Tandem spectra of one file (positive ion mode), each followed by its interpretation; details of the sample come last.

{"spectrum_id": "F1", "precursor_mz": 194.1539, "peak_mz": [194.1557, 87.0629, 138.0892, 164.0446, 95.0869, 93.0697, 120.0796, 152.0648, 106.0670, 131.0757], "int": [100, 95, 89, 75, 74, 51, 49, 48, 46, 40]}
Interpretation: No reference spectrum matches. No confident formula. Fragments with one fitting formula: 95.0869 C7H11+. Retention 12.9 min. Energy setting: 15.

{"spectrum_id": "F2", "precursor_mz": 192.1390, "peak_mz": [119.0505, 91.0544, 93.0717, 171.8887, 192.1420, 161.0982, 176.0470, 135.0464, 163.0433, 163.0360], "int": [100, 48, 20, 15, 13, 12, 12, 12, 10, 9], "ion": ["C8H7O+ (C4H11N lost)", "C7H7+", "", "", "", "", "", "", "", ""]}
Interpretation: Ion formula probably C12H18NO+. Likely class: Benzene and substituted derivatives. Estimated probability 0.66. Retention 13.4 min. Energy setting: 15.

{"spectrum_id": "F3", "precursor_mz": 163.0392, "peak_mz": [133.0273, 147.0668, 119.0588, 163.0417, 89.0397, 81.8920], "int": [100, 56, 33, 30, 27, 20], "ion": ["C8H5O2+ (CH2O lost)", "", "", "", "C7H5+ (C2H2O3 lost)", ""]}
Interpretation: Ion formula probably C9H7O3+. Estimated probability 0.57. Retention 13.4 min. Energy setting: 15.
Ranked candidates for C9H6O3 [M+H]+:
  O=CC1COc2c#cccc2O1 0.26
  none of these 0.74

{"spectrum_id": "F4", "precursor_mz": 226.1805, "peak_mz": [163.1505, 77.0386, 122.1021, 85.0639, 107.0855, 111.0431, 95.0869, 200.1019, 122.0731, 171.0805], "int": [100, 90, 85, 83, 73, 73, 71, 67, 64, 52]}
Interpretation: Ion formula probably C13H24NO2+. This spectrum alone may not be enough to confirm it. Retention 13.5 min. Energy setting: 15.

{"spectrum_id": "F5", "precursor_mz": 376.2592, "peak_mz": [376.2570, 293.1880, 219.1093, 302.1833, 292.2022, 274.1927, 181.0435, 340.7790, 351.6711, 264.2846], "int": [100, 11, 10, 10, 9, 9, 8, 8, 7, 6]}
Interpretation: Ion formula probably C21H34N3O3+. This spectrum alone may not be enough to confirm it. Retention 13.8 min. Energy setting: 15.

{"spectrum_id": "F6", "precursor_mz": 387.1789, "peak_mz": [105.0706, 106.0720, 119.0495, 266.2460, 67.0551, 103.0533, 171.1142, 261.1216, 368.2727, 378.2370], "int": [100, 9, 8, 6, 4, 4, 4, 4, 4, 4], "ion": ["C8H9+", "", "C8H7O+", "", "", "", "", "", "", ""]}
Interpretation: Ion formula probably C22H27O6+. This spectrum alone may not be enough to confirm it. Estimated probability 0.81. Retention 13.8 min. Energy setting: 15.
Ranked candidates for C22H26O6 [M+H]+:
  Cc1ccc(C2OC3COC(c4ccc(C)cc4)OC3C(C(O)CO)O2)cc1 0.33
  Cc1ccccc1C1(C)OC2COC(c3ccccc3)OC2C(C(O)CO)O1 0.03
  Cc1ccc(C2OCC(C3OC(c4ccc(C)cc4)OC3C(O)CO)O2)cc1 0.03
  none of these 0.61

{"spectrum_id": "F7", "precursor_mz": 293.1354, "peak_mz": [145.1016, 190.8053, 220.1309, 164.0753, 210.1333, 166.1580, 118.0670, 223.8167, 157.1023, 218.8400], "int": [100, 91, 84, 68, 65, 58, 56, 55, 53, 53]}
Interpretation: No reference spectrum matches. No confident formula. Retention 13.8 min. Energy setting: 15.

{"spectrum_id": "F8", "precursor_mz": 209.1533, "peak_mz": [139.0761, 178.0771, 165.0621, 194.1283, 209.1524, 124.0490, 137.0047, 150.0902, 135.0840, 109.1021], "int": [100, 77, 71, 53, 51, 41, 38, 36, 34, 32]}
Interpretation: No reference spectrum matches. No confident formula. Fragments with one fitting formula: 109.1021 C8H13+. Retention 14.0 min. Energy setting: 15.

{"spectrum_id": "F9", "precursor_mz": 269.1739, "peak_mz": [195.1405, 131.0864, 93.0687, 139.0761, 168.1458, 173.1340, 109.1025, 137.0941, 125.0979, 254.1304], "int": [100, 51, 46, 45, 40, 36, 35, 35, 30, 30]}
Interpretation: Ion formula probably C15H25O4+. Some main peaks are unassigned, so the spectrum may be mixed. Retention 14.0 min. Energy setting: 15.

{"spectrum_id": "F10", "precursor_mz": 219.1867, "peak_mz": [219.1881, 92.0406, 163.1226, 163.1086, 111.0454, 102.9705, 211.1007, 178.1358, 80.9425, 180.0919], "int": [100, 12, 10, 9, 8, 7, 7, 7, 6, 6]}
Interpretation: Ion formula probably C12H28OP+. Retention 14.3 min. Energy setting: 15.

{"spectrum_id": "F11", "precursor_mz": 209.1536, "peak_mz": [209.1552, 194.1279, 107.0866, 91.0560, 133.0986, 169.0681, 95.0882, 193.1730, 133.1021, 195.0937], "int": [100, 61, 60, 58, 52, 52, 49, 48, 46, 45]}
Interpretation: Ion formula probably C13H21O2+. This spectrum alone may not be enough to confirm it. Retention 14.3 min. Energy setting: 15.

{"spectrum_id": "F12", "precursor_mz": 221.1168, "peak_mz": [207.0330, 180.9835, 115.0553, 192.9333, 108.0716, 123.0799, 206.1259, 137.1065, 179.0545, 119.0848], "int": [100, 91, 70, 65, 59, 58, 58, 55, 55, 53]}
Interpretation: Ion formula probably C13H17O3+. Some main peaks are unassigned, so the spectrum may be mixed. Retention 14.4 min. Energy setting: 15.

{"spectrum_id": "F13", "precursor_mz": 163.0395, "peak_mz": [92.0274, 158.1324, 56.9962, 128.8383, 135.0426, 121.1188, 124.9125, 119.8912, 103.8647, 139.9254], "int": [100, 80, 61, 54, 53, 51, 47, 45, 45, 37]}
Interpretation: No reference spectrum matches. No confident formula. Fragments with one fitting formula: 56.9962 C2HO2+. Retention 14.5 min. Energy setting: 15.

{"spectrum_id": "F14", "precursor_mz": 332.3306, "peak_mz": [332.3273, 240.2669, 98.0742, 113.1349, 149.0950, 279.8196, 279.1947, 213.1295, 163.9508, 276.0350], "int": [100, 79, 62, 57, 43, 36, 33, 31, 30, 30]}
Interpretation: Tentatively Benzyl-dimethyl-tetradecylammonium, CCCCCCCCCCCCCC[N+](C)(C)Cc1ccccc1 or a related isomer (C23H42N, [M]+). Some main peaks are unassigned, so the spectrum may be mixed. Retention 14.5 min. Energy setting: 15.

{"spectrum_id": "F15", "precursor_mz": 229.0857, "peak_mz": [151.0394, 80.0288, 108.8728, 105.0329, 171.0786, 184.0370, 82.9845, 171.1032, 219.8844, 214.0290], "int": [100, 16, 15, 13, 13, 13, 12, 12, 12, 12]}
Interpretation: Tentatively oxybenzone, COc1ccc(C(=O)c2ccccc2)c(O)c1 or a related isomer (C14H12O3, [M+H]+). Retention 14.6 min. Energy setting: 15.

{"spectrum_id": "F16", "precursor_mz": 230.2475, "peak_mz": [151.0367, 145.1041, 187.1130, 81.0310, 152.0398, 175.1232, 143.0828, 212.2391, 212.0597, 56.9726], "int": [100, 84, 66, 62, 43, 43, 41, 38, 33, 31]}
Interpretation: Ion formula probably C14H32NO+. A better scan would help confirm this. Some main peaks are unassigned, so the spectrum may be mixed. Retention 14.6 min. Energy setting: 15.

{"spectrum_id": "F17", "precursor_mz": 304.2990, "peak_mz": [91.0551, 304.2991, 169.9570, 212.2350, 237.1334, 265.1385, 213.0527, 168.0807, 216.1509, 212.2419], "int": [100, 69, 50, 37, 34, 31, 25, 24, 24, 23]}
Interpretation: Tentatively Benzododecinium, CCCCCCCCCCCC[N+](C)(C)Cc1ccccc1 or a related isomer (C21H38N, [M]+). Some main peaks are unassigned, so the spectrum may be mixed. Retention 14.6 min. Energy setting: 15.

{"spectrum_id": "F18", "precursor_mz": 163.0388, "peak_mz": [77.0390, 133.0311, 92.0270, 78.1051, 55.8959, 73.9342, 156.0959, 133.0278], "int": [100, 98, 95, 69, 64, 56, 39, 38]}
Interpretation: Ion C9H7O3+, likely [M+H]+ of C9H6O3; structure open. Retention 14.7 min. Energy setting: 15.

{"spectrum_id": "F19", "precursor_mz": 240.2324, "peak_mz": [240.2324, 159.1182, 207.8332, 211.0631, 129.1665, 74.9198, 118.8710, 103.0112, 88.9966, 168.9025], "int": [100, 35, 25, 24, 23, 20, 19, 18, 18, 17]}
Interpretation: Ion formula probably C15H30NO+. May be an in-source fragment. Some main peaks are unassigned, so the spectrum may be mixed. Retention 14.7 min. Energy setting: 15.

{"spectrum_id": "F20", "precursor_mz": 301.2843, "peak_mz": [240.2304, 241.2366, 91.0548, 212.2384, 244.0966, 210.1002, 155.9774, 180.0827, 210.0890, 288.1936], "int": [100, 26, 13, 12, 8, 8, 8, 6, 6, 6], "ion": ["C15H30NO+ (C2H7NO lost)", "", "C7H7+", "C14H30N+ (C3H7NO2 lost)", "", "", "", "", "", ""]}
Interpretation: Ion C17H37N2O2+, likely [M+H]+ of C17H36N2O2; structure open. Estimated probability 0.73. Retention 14.7 min. Energy setting: 15.
Ranked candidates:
  lauramidopropyl dimethylamine oxide, CCCCCCCCCCCC(=O)NCCC[N+](C)(C)[O-] as [M+H]+ 0.41
  3-(dodecanoylamino)propyl-hydroxy-dimethylazanium, CCCCCCCCCCCC(=O)NCCC[N+](C)(C)O as [M]+ 0.07
  N-[3-(2-hydroxyethylamino)propyl]dodecanamide, CCCCCCCCCCCC(=O)NCCCNCCO as [M+H]+ 0.05
  none of these 0.47

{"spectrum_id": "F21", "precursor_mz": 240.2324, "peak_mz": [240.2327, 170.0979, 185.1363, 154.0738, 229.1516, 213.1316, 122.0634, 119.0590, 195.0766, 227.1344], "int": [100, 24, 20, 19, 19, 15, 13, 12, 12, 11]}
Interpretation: Ion formula probably C15H30NO+. May be an in-source fragment. Some main peaks are unassigned, so the spectrum may be mixed. Retention 14.7 min. Energy setting: 15.

{"spectrum_id": "F22", "precursor_mz": 301.2843, "peak_mz": [240.2329, 241.2375, 212.2359, 91.0547, 95.0859, 243.1798, 158.0957, 274.1616, 182.9595, 196.0874], "int": [100, 16, 8, 7, 7, 6, 6, 5, 5, 5], "ion": ["C15H30NO+ (C2H7NO lost)", "", "C14H30N+ (C3H7NO2 lost)", "C7H7+", "C7H11+", "", "", "", "", ""]}
Interpretation: [M+H]+ of C17H36N2O2; probably lauramidopropyl dimethylamine oxide, CCCCCCCCCCCC(=O)NCCC[N+](C)(C)[O-] or a near isomer. Likely class: Fatty Acyls. Estimated probability 0.70. Retention 14.7 min. Energy setting: 15.
Ranked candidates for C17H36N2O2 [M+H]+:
  lauramidopropyl dimethylamine oxide, CCCCCCCCCCCC(=O)NCCC[N+](C)(C)[O-] 0.70
  none of these 0.30

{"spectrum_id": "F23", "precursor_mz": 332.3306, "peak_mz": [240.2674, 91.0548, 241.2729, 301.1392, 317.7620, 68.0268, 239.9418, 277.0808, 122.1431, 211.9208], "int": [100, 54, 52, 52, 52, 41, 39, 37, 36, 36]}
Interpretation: [M]+ of C23H42N; probably Benzyl-dimethyl-tetradecylammonium, CCCCCCCCCCCCCC[N+](C)(C)Cc1ccccc1 or a near isomer. Some main peaks are unassigned, so the spectrum may be mixed. Retention 14.7 min. Energy setting: 15.

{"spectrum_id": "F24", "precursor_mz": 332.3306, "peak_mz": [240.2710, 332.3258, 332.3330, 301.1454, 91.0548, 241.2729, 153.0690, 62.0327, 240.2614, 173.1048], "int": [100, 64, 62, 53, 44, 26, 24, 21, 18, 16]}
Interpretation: Ion formula probably C23H42N+. Some main peaks are unassigned, so the spectrum may be mixed. Retention 14.7 min. Energy setting: 15.

{"spectrum_id": "F25", "precursor_mz": 285.2902, "peak_mz": [240.2323, 241.2361, 285.2869, 110.1079, 285.2931, 240.0933, 180.0892, 227.2176, 253.0681, 254.0678], "int": [100, 23, 7, 5, 5, 4, 4, 4, 3, 3], "ion": ["C15H30NO+ (C2H7N lost)", "", "C17H37N2O+ precursor", "", "", "", "", "", "", ""]}
Interpretation: Ion formula probably C17H37N2O+. Estimated probability 0.54. Retention 14.7 min. Energy setting: 15.
Ranked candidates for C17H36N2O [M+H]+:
  N-[2-(dimethylamino)ethyl]tridecanamide, CCCCCCCCCCCCC(=O)NCCN(C)C 0.13
  N-[3-(Dimethylamino)propyl]dodecanamide, CCCCCCCCCCCC(=O)NCCCN(C)C 0.07
  N-[3-(ethylamino)propyl]dodecanamide, CCCCCCCCCCCC(=O)NCCCNCC 0.04
  none of these 0.76

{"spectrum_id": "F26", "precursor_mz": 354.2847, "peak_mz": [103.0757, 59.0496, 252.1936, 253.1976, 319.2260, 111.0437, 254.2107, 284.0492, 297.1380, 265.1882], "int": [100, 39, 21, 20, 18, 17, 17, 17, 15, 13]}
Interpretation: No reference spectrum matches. No confident formula. Fragments with one fitting formula: 59.0496 C3H7O+. Retention 14.7 min. Energy setting: 15.

{"spectrum_id": "F27", "precursor_mz": 230.2479, "peak_mz": [230.2480, 212.2367, 121.9280, 224.0403, 58.0655, 106.8546, 223.9411, 156.1750, 158.0984, 180.0361], "int": [100, 40, 10, 9, 8, 7, 5, 5, 5, 4], "ion": ["C14H32NO+ precursor", "C14H30N+ (H2O lost)", "", "", "C3H8N+", "", "", "C10H22N+ (C4H10O lost)", "", ""]}
Interpretation: Ion formula probably C14H32NO+. Estimated probability 0.81. Retention 14.8 min. Energy setting: 15.
Ranked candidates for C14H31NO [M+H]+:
  12-(dimethylamino)dodecan-2-ol, CC(O)CCCCCCCCCCN(C)C 0.04
  12-(dimethylamino)dodecan-6-ol, CCCCCC(O)CCCCCCN(C)C 0.04
  CCCCCCCCC(CN(C)C)C(C)O (in silico) 0.03
  none of these 0.89

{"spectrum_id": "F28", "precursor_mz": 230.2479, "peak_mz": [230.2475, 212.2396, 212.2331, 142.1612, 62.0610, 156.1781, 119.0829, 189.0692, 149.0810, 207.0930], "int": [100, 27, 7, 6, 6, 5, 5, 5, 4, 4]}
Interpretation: Ion formula probably C14H32NO+. Retention 14.8 min. Energy setting: 15.

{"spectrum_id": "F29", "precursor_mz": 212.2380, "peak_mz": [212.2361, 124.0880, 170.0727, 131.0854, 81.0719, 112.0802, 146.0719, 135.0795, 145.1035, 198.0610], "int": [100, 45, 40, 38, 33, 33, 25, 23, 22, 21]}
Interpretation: Ion formula probably C14H30N+. This ion alone may not settle the call. Some main peaks are unassigned, so the spectrum may be mixed. Retention 14.8 min. Energy setting: 15.

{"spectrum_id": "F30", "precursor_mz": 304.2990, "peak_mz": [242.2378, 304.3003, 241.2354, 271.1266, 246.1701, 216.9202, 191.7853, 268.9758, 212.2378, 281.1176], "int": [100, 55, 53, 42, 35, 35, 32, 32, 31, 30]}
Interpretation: The ion is C21H38N+. A better scan would help confirm this. Some main peaks are unassigned, so the spectrum may be mixed. Retention 14.8 min. Energy setting: 15.

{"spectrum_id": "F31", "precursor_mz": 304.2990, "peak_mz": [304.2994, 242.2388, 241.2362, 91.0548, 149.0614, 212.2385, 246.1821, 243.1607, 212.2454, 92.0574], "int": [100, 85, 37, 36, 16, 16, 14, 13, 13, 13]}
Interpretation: The ion is C21H38N+. A better scan would help confirm this. Some main peaks are unassigned, so the spectrum may be mixed. Retention 14.8 min. Energy setting: 15.

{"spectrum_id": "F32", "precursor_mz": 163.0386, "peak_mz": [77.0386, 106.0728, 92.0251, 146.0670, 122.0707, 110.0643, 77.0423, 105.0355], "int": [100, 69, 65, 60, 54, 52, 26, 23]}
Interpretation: Ion formula probably C9H7O3+. Some main peaks are unassigned, so the spectrum may be mixed. Retention 14.9 min. Energy setting: 15.

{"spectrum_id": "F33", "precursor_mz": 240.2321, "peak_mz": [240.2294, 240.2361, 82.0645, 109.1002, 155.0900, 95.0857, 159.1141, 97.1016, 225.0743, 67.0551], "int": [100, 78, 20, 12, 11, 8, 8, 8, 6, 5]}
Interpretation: The ion is C15H30NO+. May be an in-source fragment. Retention 14.9 min. Energy setting: 15.

{"spectrum_id": "F34", "precursor_mz": 301.2849, "peak_mz": [240.2322, 212.2373, 91.0547, 241.2356, 213.2418, 285.0720, 242.2397, 58.0646, 183.1741, 81.0706], "int": [100, 61, 29, 23, 2, 2, 2, 2, 2, 1], "ion": ["C15H30NO+ (C2H7NO lost)", "C14H30N+ (C3H7NO2 lost)", "C7H7+", "", "", "", "", "", "", ""]}
Interpretation: Ion formula probably C17H37N2O2+. A better scan would help confirm this. Estimated probability 0.77. Retention 14.9 min. Energy setting: 15.
Ranked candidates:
  lauramidopropyl dimethylamine oxide, CCCCCCCCCCCC(=O)NCCC[N+](C)(C)[O-] as [M+H]+ 0.28
  3-(dodecanoylamino)propyl-hydroxy-dimethylazanium, CCCCCCCCCCCC(=O)NCCC[N+](C)(C)O as [M]+ 0.06
  N-[3-(1-hydroxyethylamino)propyl]dodecanamide, CCCCCCCCCCCC(=O)NCCCNC(C)O as [M+H]+ 0.04
  N-[3-(2-hydroxyethylamino)propyl]dodecanamide, CCCCCCCCCCCC(=O)NCCCNCCO as [M+H]+ 0.03
  N-[3-(2-aminoethoxy)propyl]dodecanamide, CCCCCCCCCCCC(=O)NCCCOCCN as [M+H]+ 0.03
  none of these 0.56

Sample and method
MS platform: Waters SYNAPT G2-S
